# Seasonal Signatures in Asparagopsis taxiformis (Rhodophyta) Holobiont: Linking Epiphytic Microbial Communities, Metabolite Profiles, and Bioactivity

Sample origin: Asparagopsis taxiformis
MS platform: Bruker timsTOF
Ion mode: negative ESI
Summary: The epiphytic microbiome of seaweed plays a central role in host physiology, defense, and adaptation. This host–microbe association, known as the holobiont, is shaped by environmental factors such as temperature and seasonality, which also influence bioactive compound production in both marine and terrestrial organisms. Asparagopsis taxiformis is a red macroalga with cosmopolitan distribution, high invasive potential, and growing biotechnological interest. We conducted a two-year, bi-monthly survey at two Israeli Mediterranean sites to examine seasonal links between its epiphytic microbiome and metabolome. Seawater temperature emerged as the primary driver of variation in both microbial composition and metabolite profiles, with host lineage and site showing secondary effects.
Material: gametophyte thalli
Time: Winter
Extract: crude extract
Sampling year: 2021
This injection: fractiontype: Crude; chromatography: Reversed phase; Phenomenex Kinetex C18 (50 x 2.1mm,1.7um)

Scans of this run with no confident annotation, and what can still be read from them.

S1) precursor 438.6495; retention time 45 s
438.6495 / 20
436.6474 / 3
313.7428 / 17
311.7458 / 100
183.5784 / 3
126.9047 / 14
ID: Likely inorganic or metal-containing ion. A better scan would help confirm this.

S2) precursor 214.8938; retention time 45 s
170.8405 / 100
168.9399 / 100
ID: Likely inorganic or metal-containing ion.

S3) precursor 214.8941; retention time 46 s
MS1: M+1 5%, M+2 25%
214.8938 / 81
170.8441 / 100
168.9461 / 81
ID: Likely inorganic or metal-containing ion. A better scan would help confirm this.
